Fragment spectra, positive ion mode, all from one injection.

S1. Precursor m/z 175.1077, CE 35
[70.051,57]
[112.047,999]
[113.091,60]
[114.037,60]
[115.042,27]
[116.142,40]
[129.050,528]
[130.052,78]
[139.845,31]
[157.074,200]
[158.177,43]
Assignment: Tentative composition C7H15N2O3+. This scan alone may not settle the call. Some main peaks are unassigned, so the spectrum may be mixed. Elutes at 423 s.

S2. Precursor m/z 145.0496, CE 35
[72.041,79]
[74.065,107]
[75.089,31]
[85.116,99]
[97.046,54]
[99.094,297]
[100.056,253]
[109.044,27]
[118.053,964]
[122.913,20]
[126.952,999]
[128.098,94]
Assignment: Tentative composition C6H9O4+. This scan alone may not settle the call. Some main peaks are unassigned, so the spectrum may be mixed. Elutes at 420 s.

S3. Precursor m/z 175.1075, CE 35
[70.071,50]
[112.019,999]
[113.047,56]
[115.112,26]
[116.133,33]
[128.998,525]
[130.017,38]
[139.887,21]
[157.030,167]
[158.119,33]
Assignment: Tentative composition C7H15N2O3+. This scan alone may not settle the call. Some main peaks are unassigned, so the spectrum may be mixed. Elutes at 416 s.

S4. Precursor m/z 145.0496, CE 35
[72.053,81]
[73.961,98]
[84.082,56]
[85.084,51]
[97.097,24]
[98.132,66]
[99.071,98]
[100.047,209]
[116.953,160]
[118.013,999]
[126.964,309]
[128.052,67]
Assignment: Tentative composition C6H9O4+. This scan alone may not settle the call. Some main peaks are unassigned, so the spectrum may be mixed. Elutes at 426 s.

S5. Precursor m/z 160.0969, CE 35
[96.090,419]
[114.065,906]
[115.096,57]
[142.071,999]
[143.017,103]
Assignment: Tentative composition C7H14NO3+. Some main peaks are unassigned, so the spectrum may be mixed. Elutes at 428 s.

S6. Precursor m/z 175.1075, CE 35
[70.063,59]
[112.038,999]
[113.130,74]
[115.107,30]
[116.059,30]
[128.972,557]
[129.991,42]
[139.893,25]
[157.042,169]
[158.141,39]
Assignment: Tentative composition C7H15N2O3+. This scan alone may not settle the call. Confidence 0.76. Elutes at 417 s.
Chance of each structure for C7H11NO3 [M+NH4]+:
- ethyl (3R)-4-cyano-3-hydroxybutanoate, CCOC(=O)CC(O)CC#N: 11%
- something else: 89%
Annotated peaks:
- 112.038 C5H6NO2+

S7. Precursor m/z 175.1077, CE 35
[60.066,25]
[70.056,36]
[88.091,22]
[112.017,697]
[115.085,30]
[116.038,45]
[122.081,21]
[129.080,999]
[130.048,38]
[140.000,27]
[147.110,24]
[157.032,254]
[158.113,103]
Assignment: Tentative composition C7H15N2O3+. This scan alone may not settle the call. Some main peaks are unassigned, so the spectrum may be mixed. Elutes at 426 s.

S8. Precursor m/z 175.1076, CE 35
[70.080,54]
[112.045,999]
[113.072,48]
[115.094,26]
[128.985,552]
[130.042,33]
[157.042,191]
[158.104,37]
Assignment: Tentative composition C7H15N2O3+. This scan alone may not settle the call. Some main peaks are unassigned, so the spectrum may be mixed. Elutes at 420 s.

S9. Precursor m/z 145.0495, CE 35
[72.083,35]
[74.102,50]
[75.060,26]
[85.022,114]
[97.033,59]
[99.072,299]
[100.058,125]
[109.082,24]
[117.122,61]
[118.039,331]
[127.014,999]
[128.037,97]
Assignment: Tentative composition C6H9O4+. This scan alone may not settle the call. Some main peaks are unassigned, so the spectrum may be mixed. Elutes at 419 s.

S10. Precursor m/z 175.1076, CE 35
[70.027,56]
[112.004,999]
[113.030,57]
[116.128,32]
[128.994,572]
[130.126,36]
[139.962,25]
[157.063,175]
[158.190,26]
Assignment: Tentative composition C7H15N2O3+. This scan alone may not settle the call. Some main peaks are unassigned, so the spectrum may be mixed. Elutes at 415 s.

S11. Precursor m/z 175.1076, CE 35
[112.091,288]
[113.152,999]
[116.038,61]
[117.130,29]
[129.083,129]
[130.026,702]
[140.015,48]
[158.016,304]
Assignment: Tentative composition C7H15N2O3+. This scan alone may not settle the call. Some main peaks are unassigned, so the spectrum may be mixed. Elutes at 419 s.

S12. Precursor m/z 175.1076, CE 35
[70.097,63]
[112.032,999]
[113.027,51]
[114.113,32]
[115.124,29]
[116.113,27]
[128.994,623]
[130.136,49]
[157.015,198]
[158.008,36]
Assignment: Tentative composition C7H15N2O3+. This scan alone may not settle the call. Some main peaks are unassigned, so the spectrum may be mixed. Elutes at 421 s.

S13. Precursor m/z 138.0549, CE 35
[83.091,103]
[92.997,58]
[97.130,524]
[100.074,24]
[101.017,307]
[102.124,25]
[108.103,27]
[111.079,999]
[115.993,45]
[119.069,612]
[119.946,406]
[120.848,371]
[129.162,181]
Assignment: Tentative composition C7H8NO2+. This scan alone may not settle the call. Some main peaks are unassigned, so the spectrum may be mixed. Elutes at 413 s.

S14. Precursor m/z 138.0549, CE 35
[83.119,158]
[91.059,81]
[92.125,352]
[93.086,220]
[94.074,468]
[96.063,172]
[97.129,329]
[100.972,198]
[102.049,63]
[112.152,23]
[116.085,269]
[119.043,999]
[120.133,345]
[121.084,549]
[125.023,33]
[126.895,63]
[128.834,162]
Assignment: Tentative composition C7H8NO2+. This scan alone may not settle the call. Some main peaks are unassigned, so the spectrum may be mixed. Elutes at 416 s.

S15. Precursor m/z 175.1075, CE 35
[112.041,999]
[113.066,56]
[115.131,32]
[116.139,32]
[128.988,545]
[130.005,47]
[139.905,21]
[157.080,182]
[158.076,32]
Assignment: Tentative composition C7H15N2O3+. This scan alone may not settle the call. Some main peaks are unassigned, so the spectrum may be mixed. Elutes at 414 s.

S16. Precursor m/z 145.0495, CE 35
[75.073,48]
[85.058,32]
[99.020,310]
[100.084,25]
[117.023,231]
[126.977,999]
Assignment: Tentative composition C6H9O4+. This scan alone may not settle the call. Some main peaks are unassigned, so the spectrum may be mixed. Elutes at 422 s.

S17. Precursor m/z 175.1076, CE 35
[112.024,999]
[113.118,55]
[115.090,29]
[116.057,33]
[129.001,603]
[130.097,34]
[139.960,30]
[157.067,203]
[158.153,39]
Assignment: Tentative composition C7H15N2O3+. This scan alone may not settle the call. Some main peaks are unassigned, so the spectrum may be mixed. Elutes at 418 s.

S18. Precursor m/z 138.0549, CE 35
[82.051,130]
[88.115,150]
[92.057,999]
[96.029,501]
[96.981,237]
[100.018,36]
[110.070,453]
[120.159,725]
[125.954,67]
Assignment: Tentative composition C7H8NO2+. This scan alone may not settle the call. Some main peaks are unassigned, so the spectrum may be mixed. Elutes at 417 s.

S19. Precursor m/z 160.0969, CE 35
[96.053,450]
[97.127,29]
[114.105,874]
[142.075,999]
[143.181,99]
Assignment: Tentative composition C7H14NO3+. This scan alone may not settle the call. Some main peaks are unassigned, so the spectrum may be mixed. Elutes at 425 s.

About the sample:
Listed for the study as a whole: Jatropha curcas, blank sample
MS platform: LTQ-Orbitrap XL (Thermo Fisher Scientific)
This injection: tissue: fruit; dev stage: stage 2; isolate: KDRI2022_SE15_JC0002; organism: Jatropha curcas
Dataset: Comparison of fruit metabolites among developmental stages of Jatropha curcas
